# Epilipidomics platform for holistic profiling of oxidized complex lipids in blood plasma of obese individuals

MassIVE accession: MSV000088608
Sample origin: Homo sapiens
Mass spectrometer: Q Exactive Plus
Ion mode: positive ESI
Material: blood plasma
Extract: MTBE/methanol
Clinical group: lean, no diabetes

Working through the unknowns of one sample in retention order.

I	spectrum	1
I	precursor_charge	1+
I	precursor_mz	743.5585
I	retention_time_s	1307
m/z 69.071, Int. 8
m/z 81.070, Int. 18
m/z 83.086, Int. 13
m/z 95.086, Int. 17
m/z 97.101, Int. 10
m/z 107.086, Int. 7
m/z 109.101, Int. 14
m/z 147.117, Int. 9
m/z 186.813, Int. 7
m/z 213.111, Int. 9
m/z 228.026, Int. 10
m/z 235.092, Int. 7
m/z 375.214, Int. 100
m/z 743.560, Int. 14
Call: Fragments with one fitting formula: 109.101 C8H13+, 107.086 C8H11+, 97.101 C7H13+, 95.086 C7H11+, 83.086 C6H11+, 81.070 C6H9+, 69.071 C5H9+.

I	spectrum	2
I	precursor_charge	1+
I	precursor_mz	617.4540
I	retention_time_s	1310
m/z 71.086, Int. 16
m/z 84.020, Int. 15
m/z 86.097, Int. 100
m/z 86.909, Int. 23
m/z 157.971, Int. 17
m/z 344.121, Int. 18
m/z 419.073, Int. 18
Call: Fragments with one fitting formula: 86.097 C5H12N+, 71.086 C5H11+.

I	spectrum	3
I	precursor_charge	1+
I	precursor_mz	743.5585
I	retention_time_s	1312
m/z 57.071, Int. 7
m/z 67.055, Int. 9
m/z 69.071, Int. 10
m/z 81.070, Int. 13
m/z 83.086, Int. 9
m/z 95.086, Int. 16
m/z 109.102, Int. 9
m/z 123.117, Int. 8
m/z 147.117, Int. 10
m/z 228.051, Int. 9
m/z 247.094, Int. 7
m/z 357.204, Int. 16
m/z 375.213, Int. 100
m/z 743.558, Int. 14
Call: Fragments with one fitting formula: 123.117 C9H15+, 109.102 C8H13+, 95.086 C7H11+, 83.086 C6H11+, 81.070 C6H9+.

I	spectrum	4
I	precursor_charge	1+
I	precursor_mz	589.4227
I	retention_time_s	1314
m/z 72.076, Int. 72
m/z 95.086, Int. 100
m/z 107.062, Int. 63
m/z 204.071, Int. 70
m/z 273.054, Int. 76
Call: A weak lead: PA 29:0, C32H63O8P, [M+H-H2O]+. This scan alone may not settle the call. Estimated probability 0.68.
Annotated peaks: 95.086 C7H11+

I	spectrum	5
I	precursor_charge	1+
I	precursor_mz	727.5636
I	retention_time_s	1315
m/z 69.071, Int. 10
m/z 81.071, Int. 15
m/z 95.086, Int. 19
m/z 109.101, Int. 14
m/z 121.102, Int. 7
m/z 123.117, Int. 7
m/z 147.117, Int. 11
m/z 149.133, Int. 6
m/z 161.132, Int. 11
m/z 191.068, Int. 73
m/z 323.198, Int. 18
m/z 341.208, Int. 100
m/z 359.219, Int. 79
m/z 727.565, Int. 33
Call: Tentative composition C47H76NaO4+.

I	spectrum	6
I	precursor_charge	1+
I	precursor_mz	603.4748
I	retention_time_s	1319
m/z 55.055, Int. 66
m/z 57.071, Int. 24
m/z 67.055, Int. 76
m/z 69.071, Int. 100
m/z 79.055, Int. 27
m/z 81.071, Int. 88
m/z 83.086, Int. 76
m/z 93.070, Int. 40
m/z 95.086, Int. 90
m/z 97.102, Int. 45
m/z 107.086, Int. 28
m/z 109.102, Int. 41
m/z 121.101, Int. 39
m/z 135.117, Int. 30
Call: Fragments with one fitting formula: 121.101 C9H13+, 109.102 C8H13+, 107.086 C8H11+, 97.102 C7H13+, 95.086 C7H11+, 93.070 C7H9+, 83.086 C6H11+, 81.071 C6H9+, 79.055 C6H7+, 69.071 C5H9+.

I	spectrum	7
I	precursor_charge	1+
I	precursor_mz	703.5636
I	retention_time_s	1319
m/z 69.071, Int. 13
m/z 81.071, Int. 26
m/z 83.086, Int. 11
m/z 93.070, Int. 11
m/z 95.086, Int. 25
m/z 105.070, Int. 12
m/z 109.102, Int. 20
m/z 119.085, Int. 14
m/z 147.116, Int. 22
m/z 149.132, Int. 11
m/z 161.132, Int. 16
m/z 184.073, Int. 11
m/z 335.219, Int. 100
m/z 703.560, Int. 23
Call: Tentative composition C45H76NaO4+. Likely class: Steroids and steroid derivatives. Estimated probability 0.81.
Annotated peaks: 703.560 C45H76NaO4+ precursor; 184.073 C9H12O4+•; 161.132 C12H17+; 149.132 C11H17+; 119.085 C9H11+; 109.102 C8H13+; 105.070 C8H9+; 95.086 C7H11+; 93.070 C7H9+; 83.086 C6H11+; 81.071 C6H9+; 69.071 C5H9+

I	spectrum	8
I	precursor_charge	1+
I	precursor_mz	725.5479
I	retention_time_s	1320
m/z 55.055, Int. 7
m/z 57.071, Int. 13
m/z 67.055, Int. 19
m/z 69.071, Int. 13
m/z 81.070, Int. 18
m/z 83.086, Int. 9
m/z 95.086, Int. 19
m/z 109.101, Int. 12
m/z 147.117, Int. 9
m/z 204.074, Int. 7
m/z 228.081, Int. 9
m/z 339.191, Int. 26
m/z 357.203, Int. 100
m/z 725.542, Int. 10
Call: Fragments with one fitting formula: 147.117 C11H15+, 109.101 C8H13+, 95.086 C7H11+, 83.086 C6H11+, 81.070 C6H9+, 69.071 C5H9+, 67.055 C5H7+.

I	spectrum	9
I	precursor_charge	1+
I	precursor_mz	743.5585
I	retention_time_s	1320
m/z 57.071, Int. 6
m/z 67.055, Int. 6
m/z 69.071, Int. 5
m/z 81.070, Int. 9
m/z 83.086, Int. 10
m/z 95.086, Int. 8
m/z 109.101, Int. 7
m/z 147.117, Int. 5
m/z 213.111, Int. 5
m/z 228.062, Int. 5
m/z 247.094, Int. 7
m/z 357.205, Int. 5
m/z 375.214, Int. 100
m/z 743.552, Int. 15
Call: Fragments with one fitting formula: 109.101 C8H13+, 95.086 C7H11+, 83.086 C6H11+, 81.070 C6H9+, 67.055 C5H7+.

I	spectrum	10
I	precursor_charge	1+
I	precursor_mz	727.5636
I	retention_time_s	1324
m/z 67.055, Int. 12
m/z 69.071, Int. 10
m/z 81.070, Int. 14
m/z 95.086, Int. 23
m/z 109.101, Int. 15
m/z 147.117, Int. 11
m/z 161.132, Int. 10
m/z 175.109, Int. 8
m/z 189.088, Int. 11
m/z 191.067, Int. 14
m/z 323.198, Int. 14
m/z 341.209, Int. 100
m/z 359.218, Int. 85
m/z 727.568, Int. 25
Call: Tentative composition C47H76NaO4+.

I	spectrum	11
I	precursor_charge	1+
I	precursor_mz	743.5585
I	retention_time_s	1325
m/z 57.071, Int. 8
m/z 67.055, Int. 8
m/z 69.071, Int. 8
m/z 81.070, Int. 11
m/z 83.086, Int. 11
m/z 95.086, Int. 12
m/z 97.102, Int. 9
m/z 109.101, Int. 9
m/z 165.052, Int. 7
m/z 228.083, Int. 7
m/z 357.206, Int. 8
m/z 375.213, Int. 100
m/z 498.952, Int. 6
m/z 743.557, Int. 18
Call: Fragments with one fitting formula: 109.101 C8H13+, 97.102 C7H13+, 95.086 C7H11+, 83.086 C6H11+, 81.070 C6H9+, 69.071 C5H9+.

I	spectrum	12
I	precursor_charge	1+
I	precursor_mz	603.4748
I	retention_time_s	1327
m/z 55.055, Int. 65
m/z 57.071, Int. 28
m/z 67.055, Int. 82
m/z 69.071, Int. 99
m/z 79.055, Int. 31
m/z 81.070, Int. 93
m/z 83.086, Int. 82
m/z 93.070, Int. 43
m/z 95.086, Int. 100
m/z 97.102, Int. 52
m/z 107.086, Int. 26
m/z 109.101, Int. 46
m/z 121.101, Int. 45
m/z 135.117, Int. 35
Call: Fragments with one fitting formula: 121.101 C9H13+, 109.101 C8H13+, 107.086 C8H11+, 97.102 C7H13+, 95.086 C7H11+, 93.070 C7H9+, 83.086 C6H11+, 81.070 C6H9+, 79.055 C6H7+, 69.071 C5H9+.

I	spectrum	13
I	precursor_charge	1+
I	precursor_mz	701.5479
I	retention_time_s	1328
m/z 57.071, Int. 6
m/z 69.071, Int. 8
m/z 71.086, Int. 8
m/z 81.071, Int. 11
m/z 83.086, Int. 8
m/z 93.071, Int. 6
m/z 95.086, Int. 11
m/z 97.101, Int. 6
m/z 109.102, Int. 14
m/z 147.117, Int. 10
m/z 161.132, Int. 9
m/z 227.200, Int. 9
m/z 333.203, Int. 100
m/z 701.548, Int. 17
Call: Tentative composition C45H74NaO4+.

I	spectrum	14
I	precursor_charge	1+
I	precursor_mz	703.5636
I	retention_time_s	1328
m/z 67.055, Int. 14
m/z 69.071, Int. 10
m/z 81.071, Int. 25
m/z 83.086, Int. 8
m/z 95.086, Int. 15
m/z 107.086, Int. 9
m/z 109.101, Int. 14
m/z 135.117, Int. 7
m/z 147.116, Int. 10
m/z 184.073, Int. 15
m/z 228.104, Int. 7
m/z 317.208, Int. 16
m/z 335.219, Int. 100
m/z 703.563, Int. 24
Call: Tentative composition C45H76NaO4+.

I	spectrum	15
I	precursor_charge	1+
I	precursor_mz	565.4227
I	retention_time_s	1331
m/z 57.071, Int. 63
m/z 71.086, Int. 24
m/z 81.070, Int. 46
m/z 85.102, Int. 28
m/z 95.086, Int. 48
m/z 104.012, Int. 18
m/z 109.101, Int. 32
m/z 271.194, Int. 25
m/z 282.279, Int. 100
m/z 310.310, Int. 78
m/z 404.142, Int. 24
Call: Fragments with one fitting formula: 109.101 C8H13+, 95.086 C7H11+, 81.070 C6H9+, 71.086 C5H11+.

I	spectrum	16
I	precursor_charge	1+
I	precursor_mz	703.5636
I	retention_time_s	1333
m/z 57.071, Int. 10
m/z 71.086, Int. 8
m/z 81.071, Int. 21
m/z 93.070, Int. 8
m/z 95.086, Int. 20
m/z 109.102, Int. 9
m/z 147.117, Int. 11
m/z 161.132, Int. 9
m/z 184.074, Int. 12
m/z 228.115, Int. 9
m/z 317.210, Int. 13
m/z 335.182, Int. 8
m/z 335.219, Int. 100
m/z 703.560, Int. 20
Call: Tentative composition C45H76NaO4+.

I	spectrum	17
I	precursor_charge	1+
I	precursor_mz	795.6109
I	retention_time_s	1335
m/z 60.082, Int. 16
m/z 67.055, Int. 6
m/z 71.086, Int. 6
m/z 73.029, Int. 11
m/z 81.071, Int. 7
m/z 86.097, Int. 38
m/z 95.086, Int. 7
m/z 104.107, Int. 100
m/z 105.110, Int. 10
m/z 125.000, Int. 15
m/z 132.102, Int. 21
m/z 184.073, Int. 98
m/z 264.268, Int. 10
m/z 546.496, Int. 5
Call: Fragments with one fitting formula: 104.107 C5H14NO+, 95.086 C7H11+, 86.097 C5H12N+, 81.071 C6H9+, 73.029 C3H5O2+, 71.086 C5H11+, 67.055 C5H7+.

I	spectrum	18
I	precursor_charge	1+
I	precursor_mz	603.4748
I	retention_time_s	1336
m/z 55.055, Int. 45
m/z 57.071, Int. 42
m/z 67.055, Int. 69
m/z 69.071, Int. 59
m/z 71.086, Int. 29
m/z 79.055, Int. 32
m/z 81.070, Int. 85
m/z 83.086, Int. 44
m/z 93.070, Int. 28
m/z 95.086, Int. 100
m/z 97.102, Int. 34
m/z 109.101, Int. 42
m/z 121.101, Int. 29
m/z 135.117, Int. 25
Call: Fragments with one fitting formula: 109.101 C8H13+, 97.102 C7H13+, 95.086 C7H11+, 93.070 C7H9+, 83.086 C6H11+, 81.070 C6H9+, 79.055 C6H7+, 69.071 C5H9+.

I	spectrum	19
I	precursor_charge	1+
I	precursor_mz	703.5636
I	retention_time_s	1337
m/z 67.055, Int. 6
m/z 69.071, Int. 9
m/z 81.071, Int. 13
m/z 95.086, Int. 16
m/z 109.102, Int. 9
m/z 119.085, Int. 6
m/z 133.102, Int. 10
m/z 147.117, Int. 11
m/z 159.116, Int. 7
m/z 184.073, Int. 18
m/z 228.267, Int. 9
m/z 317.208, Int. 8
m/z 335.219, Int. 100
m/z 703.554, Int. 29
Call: Tentative composition C45H76NaO4+.

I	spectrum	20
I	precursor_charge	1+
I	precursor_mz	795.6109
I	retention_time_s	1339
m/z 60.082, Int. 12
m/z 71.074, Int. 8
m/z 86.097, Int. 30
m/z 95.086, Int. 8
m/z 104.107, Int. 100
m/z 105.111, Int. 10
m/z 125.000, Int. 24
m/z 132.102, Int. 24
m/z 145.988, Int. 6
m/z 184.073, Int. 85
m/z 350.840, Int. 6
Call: Fragments with one fitting formula: 104.107 C5H14NO+, 95.086 C7H11+, 86.097 C5H12N+.

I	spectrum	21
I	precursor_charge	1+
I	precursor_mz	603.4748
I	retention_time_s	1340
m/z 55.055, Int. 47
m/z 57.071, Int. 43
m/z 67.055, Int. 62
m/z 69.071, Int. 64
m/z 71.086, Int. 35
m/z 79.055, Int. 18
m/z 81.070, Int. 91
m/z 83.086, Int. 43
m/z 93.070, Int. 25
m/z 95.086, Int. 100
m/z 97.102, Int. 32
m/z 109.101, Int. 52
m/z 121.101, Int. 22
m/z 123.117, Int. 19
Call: Fragments with one fitting formula: 109.101 C8H13+, 97.102 C7H13+, 95.086 C7H11+, 93.070 C7H9+, 83.086 C6H11+, 81.070 C6H9+, 79.055 C6H7+, 69.071 C5H9+.

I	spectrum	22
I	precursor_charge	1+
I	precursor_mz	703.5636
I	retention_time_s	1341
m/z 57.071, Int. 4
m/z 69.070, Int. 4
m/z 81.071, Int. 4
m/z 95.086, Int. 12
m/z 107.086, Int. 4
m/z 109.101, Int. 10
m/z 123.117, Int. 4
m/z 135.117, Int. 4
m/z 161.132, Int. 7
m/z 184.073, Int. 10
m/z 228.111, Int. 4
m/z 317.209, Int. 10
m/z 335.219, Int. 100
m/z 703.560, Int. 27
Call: Tentative composition C45H76NaO4+.

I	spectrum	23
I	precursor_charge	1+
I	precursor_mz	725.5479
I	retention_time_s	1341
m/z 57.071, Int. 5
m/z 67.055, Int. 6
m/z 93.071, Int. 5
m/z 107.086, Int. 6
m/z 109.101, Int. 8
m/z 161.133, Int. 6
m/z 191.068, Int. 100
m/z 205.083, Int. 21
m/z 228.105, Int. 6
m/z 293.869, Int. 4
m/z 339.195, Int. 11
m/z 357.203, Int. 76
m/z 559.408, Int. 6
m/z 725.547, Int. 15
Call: Fragments with one fitting formula: 161.133 C12H17+, 109.101 C8H13+, 107.086 C8H11+, 93.071 C7H9+.

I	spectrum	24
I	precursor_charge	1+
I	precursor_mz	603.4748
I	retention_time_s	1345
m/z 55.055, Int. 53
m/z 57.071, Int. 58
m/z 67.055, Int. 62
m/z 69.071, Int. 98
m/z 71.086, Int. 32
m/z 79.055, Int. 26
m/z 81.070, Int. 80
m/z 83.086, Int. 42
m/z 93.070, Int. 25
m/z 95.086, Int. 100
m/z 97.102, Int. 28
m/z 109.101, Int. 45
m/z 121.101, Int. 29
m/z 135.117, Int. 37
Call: Candidate ion formulas, none certain: C34H68O6P+, score 0.53. If right, neutral C34H67O6P, [M+H]+. Under C34H68O6P+: main product ions: 135.117 C10H15+, 121.101 C9H13+, 109.101 C8H13+, 97.102 C7H13+, 95.086 C7H11+, 93.070 C7H9+, 83.086 C6H11+, 81.070 C6H9+, 79.055 C6H7+, 71.086 C5H11+, 69.071 C5H9+, 67.055 C5H7+, 57.071 C4H9+, 55.055 C4H7+.

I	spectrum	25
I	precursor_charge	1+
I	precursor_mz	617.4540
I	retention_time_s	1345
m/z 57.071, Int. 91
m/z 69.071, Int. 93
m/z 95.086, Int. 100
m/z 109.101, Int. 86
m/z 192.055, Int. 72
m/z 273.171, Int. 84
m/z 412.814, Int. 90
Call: Ion C34H66O7P+, likely [M+H-H2O]+ of C34H67O8P; structure open. Estimated probability 0.74.
Annotated peaks: 109.101 C8H13+; 95.086 C7H11+; 69.071 C5H9+; 57.071 C4H9+

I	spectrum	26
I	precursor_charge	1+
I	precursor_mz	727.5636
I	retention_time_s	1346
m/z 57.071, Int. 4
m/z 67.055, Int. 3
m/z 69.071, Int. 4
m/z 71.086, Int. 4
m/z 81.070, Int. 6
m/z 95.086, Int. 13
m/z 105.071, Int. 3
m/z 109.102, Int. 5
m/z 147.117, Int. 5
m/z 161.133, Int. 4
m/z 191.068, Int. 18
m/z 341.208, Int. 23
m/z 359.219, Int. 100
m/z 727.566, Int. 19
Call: Tentative composition C47H76NaO4+.

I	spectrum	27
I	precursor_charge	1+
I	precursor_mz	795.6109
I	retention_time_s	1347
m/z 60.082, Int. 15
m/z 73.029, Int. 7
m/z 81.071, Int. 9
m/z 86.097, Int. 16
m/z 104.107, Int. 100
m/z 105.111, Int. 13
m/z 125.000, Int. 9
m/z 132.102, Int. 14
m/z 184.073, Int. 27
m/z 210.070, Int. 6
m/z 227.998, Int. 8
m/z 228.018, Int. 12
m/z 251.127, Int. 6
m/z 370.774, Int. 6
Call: Fragments with one fitting formula: 104.107 C5H14NO+, 86.097 C5H12N+.

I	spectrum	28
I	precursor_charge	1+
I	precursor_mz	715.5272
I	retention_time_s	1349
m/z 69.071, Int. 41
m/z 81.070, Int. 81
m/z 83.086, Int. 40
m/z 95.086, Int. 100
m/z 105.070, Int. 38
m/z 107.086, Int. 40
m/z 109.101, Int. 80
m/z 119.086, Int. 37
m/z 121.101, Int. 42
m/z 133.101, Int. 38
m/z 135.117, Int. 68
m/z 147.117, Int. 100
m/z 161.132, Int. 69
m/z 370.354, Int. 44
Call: Fragments with one fitting formula: 121.101 C9H13+, 119.086 C9H11+, 109.101 C8H13+, 107.086 C8H11+, 105.070 C8H9+, 95.086 C7H11+, 83.086 C6H11+, 81.070 C6H9+.

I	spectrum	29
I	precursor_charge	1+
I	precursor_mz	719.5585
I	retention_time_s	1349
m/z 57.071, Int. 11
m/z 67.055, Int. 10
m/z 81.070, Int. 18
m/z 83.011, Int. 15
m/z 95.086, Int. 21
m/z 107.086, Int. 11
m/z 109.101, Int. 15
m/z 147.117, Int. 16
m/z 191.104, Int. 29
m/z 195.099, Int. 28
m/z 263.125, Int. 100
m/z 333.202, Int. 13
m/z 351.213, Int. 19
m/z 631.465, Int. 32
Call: Tentative composition C45H76NaO5+.
